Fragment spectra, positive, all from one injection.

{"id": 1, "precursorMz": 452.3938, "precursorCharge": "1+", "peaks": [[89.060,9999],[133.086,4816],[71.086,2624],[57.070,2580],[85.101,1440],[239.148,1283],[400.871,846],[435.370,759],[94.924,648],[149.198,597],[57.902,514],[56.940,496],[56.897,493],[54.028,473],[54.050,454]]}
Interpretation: Tentatively CCCCCCCCCCCCCCOCCOCCOCCOCCOCCO or a related isomer (C24H50O6, [M+NH4]+). Likely class: Organooxygen compounds. Confidence 0.53. Retention time: 477 s.
Chance of each structure for C24H50O6 [M+NH4]+: 53% CCCCCCCCCCCCCCOCCOCCOCCOCCOCCO; 47% none of these
Fragment ions: m/z 57.070 C4H9+; m/z 71.086 C5H11+; m/z 85.101 C6H13+; m/z 239.148 C10H23O6+; m/z 435.370 C24H51O6+ loss of NH3

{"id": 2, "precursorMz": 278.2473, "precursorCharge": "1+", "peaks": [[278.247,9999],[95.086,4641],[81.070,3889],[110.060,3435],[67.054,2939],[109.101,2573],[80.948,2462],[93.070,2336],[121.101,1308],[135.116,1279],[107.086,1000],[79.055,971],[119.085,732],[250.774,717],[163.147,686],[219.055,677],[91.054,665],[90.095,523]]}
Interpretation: Composition C18H32NO+; not identified further. This scan alone may not settle the call. Confidence 0.97. Retention time: 444 s.
Chance of each structure for C18H31NO [M+H]+: 19% 5-tridecyl-1H-pyrrole-2-carbaldehyde, CCCCCCCCCCCCCc1ccc(C=O)[nH]1; 81% none of these
Fragment ions: m/z 67.054 C5H7+; m/z 79.055 C6H7+; m/z 81.070 C6H9+; m/z 91.054 C7H7+; m/z 93.070 C7H9+; m/z 95.086 C7H11+; m/z 107.086 C8H11+; m/z 109.101 C8H13+; m/z 110.060 C6H8NO+; m/z 119.085 C9H11+; m/z 121.101 C9H13+; m/z 135.116 C10H15+; m/z 163.147 C12H19+; m/z 278.247 precursor

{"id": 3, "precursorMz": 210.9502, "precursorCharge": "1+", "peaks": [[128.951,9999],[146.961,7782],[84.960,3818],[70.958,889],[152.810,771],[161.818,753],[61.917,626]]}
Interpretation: Likely inorganic or metal-containing ion. Confidence 0.80. Retention time: 729 s.

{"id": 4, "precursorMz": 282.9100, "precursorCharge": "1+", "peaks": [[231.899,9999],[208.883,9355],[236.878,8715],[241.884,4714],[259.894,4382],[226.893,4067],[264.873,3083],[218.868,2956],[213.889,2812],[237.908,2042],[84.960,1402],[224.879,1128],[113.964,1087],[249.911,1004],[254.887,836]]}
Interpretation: Likely inorganic or metal-containing ion. Confidence 0.80. Retention time: 720 s.

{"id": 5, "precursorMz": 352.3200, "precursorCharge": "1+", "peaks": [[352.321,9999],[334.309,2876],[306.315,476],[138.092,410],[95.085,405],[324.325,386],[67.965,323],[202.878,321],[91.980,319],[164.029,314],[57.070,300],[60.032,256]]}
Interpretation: Composition C22H42NO2+; not identified further. Retention time: 462 s.

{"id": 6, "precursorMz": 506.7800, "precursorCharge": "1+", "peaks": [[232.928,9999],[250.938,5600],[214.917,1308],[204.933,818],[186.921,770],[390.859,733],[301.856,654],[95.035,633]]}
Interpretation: Likely inorganic or metal-containing ion. Confidence 0.80. Retention time: 720 s.

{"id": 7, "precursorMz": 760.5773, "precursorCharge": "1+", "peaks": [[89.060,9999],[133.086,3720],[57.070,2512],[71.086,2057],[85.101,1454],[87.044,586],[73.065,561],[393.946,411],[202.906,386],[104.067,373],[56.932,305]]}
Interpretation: Tentatively CCCCCCCCCCCCCCOCCOCCOCCOCCOCCOCCOCCOCCOCCOCCOCCOCCO or a related isomer (C38H78O13, [M+NH4]+). Likely class: Organooxygen compounds. Confidence 0.51. Retention time: 465 s.
Chance of each structure for C38H78O13 [M+NH4]+: 51% CCCCCCCCCCCCCCOCCOCCOCCOCCOCCOCCOCCOCCOCCOCCOCCOCCO; 49% none of these
Fragment ions: m/z 57.070 C4H9+; m/z 71.086 C5H11+; m/z 73.065 C4H9O+; m/z 85.101 C6H13+; m/z 87.044 C4H7O2+; m/z 89.060 C4H9O2+; m/z 133.086 C6H13O3+

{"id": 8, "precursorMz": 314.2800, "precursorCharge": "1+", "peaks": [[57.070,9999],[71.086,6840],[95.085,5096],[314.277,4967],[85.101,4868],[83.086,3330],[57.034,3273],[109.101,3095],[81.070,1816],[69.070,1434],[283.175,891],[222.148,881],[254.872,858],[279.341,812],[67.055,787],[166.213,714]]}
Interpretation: By mass alone: 109.101 C8H13+, 95.085 C7H11+, 85.101 C6H13+, 83.086 C6H11+, 81.070 C6H9+, 71.086 C5H11+, 69.070 C5H9+, 67.055 C5H7+, 57.070 C4H9+, 57.034 C3H5O+. Retention time: 466 s.

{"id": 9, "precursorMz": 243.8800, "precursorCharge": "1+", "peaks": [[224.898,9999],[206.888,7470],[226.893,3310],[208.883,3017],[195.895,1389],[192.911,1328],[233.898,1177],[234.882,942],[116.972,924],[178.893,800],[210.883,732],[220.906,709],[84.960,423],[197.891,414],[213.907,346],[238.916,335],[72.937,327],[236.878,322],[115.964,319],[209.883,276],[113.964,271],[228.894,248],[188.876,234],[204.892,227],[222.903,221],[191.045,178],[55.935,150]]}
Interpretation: Likely inorganic or metal-containing ion. This scan alone may not settle the call. Confidence 0.78. Retention time: 716 s.

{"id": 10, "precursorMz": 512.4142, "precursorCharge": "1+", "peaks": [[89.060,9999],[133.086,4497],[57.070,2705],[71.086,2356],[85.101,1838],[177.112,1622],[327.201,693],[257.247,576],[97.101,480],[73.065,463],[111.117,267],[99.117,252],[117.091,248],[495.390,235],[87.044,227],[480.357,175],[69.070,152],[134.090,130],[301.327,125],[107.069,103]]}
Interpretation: Tentatively Dodecylheptaglycol, CCCCCCCCCCCCOCCOCCOCCOCCOCCOCCOCCO or a related isomer (C26H54O8, [M+NH4]+). Likely class: Organooxygen compounds. Confidence 0.54. Retention time: 427 s.
Chance of each structure for C26H54O8 [M+NH4]+: 54% Dodecylheptaglycol, CCCCCCCCCCCCOCCOCCOCCOCCOCCOCCOCCO; 46% none of these
Fragment ions: m/z 57.070 C4H9+; m/z 71.086 C5H11+; m/z 73.065 C4H9O+; m/z 85.101 C6H13+; m/z 89.060 C4H9O2+; m/z 97.101 C7H13+; m/z 133.086 C6H13O3+; m/z 177.112 C8H17O4+; m/z 257.247 C16H33O2+; m/z 327.201 C14H31O8+

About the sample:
Organism or sample type: Mus musculus
Acquired on: Q Exactive
Extract: methanol-water (1:1)
Treatment: BBS (control)
Sleep: ad libitum
Time: surgery
Latitude and longitude as deposited: 42.06 N, 87.67 W
Method: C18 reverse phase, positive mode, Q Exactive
Strain: C57BL/6N
Material: stool
Dataset: ONR Primary - Stool
Tags: sleep, GNPS, ONR, Stool, Metabolomics
Repository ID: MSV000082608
